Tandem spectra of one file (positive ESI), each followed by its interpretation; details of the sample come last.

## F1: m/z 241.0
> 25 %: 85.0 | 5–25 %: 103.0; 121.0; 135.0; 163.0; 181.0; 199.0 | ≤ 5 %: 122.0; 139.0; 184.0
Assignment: Likely inorganic or metal-containing ion. (p = 0.80). Elutes at 99 s.

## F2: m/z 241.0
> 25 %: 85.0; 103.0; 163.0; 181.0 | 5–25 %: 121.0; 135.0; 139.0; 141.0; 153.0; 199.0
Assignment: Likely inorganic or metal-containing ion. (p = 0.80). Elutes at 100 s.

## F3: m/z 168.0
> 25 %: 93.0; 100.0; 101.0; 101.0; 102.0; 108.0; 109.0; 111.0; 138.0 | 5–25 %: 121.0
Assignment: Reads as magnesium adduct ion (MgC5H8N2OS+). (p = 0.67). Elutes at 103 s.

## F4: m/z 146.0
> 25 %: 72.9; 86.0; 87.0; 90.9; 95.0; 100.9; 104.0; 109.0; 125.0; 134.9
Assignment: Likely inorganic or metal-containing ion. This scan alone may not settle the call. (p = 0.68). Elutes at 109 s.

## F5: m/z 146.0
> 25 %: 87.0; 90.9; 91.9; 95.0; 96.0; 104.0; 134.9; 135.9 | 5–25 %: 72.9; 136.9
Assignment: Likely inorganic or metal-containing ion. This scan alone may not settle the call. (p = 0.62). Elutes at 110 s.

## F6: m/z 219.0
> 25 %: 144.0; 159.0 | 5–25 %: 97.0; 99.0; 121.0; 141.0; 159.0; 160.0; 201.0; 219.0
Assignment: Likely metal adduct ion. (p = 0.69). Elutes at 111 s.

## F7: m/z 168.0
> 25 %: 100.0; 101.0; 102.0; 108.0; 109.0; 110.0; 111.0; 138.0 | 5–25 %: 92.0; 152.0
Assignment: Reads as magnesium adduct ion (MgC5H8N2OS+). (p = 0.67). Elutes at 117 s.

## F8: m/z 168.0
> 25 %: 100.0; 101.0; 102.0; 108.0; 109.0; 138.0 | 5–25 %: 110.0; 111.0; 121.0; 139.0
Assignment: Reads as magnesium adduct ion (MgC5H8N2OS+). (p = 0.67). Elutes at 119 s.

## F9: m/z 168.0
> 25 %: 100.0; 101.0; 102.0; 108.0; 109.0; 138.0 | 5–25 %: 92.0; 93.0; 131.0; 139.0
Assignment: Reads as magnesium adduct ion (MgC5H8N2OS+). (p = 0.67). Elutes at 120 s.

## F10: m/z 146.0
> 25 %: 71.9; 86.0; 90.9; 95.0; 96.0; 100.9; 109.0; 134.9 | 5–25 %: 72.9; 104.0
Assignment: Likely inorganic or metal-containing ion. This scan alone may not settle the call. (p = 0.73). Elutes at 122 s.

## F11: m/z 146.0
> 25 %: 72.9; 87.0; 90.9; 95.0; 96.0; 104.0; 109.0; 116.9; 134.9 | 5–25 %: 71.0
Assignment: Likely inorganic or metal-containing ion. This scan alone may not settle the call. (p = 0.68). Elutes at 124 s.

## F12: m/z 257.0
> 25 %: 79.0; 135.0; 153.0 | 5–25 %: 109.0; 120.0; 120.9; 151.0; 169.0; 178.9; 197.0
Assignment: Likely inorganic or metal-containing ion. (p = 0.80). Elutes at 129 s.

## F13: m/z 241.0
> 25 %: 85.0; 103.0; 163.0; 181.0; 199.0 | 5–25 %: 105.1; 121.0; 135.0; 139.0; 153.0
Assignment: Likely inorganic or metal-containing ion. (p = 0.80). Elutes at 131 s.

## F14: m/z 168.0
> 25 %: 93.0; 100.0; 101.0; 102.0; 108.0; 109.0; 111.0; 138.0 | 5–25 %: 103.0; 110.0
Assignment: Reads as magnesium adduct ion (MgC5H8N2OS+). (p = 0.67). Elutes at 132 s.

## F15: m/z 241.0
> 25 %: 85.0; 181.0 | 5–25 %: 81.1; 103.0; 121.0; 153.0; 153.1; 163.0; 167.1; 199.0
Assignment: Likely inorganic or metal-containing ion. (p = 0.80). Elutes at 145 s.

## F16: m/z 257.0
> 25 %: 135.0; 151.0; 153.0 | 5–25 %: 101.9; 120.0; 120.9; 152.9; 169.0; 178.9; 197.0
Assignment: Likely inorganic or metal-containing ion. (p = 0.80). Elutes at 148 s.

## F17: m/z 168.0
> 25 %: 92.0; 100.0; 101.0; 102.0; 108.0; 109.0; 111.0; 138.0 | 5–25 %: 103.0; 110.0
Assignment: Reads as magnesium adduct ion (MgC5H8N2OS+). (p = 0.67). Elutes at 149 s.

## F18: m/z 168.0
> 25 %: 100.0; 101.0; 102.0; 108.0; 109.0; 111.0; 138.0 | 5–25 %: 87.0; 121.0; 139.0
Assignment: Reads as magnesium adduct ion (MgC5H8N2OS+). (p = 0.67). Elutes at 150 s.

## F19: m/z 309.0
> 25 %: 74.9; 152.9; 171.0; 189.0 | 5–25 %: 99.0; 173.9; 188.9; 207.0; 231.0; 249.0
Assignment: Likely inorganic or metal-containing ion. (p = 0.80). Elutes at 153 s.

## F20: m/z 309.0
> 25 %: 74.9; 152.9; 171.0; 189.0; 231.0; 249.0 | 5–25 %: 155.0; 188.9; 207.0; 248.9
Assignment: Likely inorganic or metal-containing ion. (p = 0.80). Elutes at 157 s.

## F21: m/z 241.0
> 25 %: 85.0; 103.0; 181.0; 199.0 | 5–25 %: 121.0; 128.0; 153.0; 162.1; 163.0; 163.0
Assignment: Likely inorganic or metal-containing ion. This scan alone may not settle the call. (p = 0.72). Elutes at 158 s.

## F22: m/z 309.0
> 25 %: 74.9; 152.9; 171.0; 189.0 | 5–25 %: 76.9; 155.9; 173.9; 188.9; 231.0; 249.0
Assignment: Likely inorganic or metal-containing ion. (p = 0.80). Elutes at 158 s.

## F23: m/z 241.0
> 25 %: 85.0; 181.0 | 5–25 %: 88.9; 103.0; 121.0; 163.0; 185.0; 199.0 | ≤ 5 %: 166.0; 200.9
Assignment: Likely inorganic or metal-containing ion. (p = 0.80). Elutes at 160 s.

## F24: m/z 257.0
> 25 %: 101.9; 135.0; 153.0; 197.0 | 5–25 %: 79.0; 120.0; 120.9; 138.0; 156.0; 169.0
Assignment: Likely inorganic or metal-containing ion. (p = 0.80). Elutes at 163 s.

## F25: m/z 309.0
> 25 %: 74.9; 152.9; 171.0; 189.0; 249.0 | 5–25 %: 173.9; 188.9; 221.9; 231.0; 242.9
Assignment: Likely inorganic or metal-containing ion. (p = 0.80). Elutes at 168 s.

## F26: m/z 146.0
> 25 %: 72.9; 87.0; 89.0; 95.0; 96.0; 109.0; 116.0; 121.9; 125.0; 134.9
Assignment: Likely inorganic or metal-containing ion. This scan alone may not settle the call. (p = 0.71). Elutes at 168 s.

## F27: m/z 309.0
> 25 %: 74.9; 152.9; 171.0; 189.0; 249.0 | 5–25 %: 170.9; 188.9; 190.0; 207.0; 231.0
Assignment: Likely inorganic or metal-containing ion. (p = 0.80). Elutes at 169 s.

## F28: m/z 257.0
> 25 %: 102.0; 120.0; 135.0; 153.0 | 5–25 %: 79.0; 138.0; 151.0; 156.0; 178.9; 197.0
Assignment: Likely inorganic or metal-containing ion. (p = 0.80). Elutes at 171 s.

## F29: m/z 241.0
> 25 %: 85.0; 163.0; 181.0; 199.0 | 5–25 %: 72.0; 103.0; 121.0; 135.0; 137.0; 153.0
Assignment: Likely inorganic or metal-containing ion. (p = 0.80). Elutes at 174 s.

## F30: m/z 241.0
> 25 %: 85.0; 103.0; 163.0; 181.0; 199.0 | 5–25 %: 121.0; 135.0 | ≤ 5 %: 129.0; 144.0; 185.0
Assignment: Likely inorganic or metal-containing ion. (p = 0.80). Elutes at 177 s.

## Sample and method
Instrument: Maxis II HD Bruker q-TOF
Run type: standard
Dataset: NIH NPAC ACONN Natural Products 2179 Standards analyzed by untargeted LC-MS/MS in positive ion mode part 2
Tags: Standards, Natural Products, NIH, Spectral libraries, Pure compounds
